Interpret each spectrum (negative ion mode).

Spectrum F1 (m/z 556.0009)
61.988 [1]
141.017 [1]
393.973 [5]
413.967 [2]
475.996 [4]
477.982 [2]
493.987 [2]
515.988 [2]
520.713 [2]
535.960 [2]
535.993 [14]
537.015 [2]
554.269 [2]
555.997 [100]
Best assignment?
Likely inorganic or metal-containing ion. Estimated probability 0.65. RT 580 s.

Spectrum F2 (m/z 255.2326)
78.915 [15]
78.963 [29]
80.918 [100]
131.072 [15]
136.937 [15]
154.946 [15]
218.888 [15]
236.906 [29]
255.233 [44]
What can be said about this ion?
Best ion formula, uncertain: C16H31O2-. Much of the strong signal is not assigned to this ion. RT 580 s.

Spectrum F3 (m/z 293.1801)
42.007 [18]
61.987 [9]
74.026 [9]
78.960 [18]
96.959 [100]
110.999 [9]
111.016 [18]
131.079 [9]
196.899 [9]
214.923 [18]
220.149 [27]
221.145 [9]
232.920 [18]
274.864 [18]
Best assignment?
Best ion formula, uncertain: C14H29O4S-. Estimated probability 0.60. RT 580 s.
Candidates for C14H30O4S [M-H]-, with the chance of each: sodium-tetradecyl-sulfate, CCCCC(CC)CCC(CC(C)C)OS(=O)(=O)O, p=0.36; something else, p=0.64
Annotated peaks: 96.959: HO4S-

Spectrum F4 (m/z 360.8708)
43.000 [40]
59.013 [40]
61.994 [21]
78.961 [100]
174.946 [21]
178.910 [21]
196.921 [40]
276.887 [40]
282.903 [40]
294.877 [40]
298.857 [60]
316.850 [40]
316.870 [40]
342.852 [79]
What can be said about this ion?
By mass alone: 59.013 C2H3O2-. RT 581 s.

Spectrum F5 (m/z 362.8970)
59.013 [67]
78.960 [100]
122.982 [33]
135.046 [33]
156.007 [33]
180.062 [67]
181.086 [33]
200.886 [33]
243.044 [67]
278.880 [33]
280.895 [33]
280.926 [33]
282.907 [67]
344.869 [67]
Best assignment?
Likely inorganic or metal-containing ion. Estimated probability 0.65. The spectrum may be mixed. RT 582 s.

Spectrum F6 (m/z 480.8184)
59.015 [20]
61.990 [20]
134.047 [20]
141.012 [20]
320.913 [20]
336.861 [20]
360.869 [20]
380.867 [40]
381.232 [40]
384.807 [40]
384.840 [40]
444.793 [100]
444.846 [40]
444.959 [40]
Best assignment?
Likely inorganic or metal-containing ion. Estimated probability 0.65. The spectrum may be mixed. RT 582 s.

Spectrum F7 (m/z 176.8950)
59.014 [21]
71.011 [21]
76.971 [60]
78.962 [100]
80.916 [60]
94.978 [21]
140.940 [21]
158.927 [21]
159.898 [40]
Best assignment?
Likely inorganic or metal-containing ion. A better scan would help confirm this. Estimated probability 0.78. The spectrum may be mixed. RT 584 s.

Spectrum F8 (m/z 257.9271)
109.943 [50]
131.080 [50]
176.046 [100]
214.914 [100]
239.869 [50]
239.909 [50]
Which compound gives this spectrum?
Likely inorganic or metal-containing ion. Estimated probability 0.65. The spectrum may be mixed. RT 585 s.

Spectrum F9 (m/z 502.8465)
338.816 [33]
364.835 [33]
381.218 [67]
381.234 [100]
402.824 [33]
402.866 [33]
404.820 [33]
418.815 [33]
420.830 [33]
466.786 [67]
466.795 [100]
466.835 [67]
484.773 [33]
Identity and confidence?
Likely inorganic or metal-containing ion. Estimated probability 0.65. The spectrum may be mixed. RT 585 s.

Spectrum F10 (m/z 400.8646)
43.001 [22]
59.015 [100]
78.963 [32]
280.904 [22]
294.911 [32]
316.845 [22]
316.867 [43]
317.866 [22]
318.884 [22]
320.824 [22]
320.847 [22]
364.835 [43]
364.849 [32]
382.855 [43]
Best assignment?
Likely inorganic or metal-containing ion. Estimated probability 0.65. The spectrum may be mixed. RT 587 s.

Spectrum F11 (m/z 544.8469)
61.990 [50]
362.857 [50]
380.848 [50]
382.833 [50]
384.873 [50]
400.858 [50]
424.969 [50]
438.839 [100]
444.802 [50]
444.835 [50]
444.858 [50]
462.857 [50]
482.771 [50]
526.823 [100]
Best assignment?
Likely inorganic or metal-containing ion. Estimated probability 0.65. The spectrum may be mixed. RT 589 s.

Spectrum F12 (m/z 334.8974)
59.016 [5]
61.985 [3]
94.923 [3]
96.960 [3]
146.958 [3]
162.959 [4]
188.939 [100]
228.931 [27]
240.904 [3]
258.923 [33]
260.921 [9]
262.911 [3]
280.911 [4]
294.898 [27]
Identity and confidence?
Likely inorganic or metal-containing ion. Estimated probability 0.80. The spectrum may be mixed. RT 613 s.

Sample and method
Organism: Homo sapiens
Mass spectrometer: ABI Sciex 6600 TripleTOF
Genotype: wild type
Material: Cultured cells
Strain: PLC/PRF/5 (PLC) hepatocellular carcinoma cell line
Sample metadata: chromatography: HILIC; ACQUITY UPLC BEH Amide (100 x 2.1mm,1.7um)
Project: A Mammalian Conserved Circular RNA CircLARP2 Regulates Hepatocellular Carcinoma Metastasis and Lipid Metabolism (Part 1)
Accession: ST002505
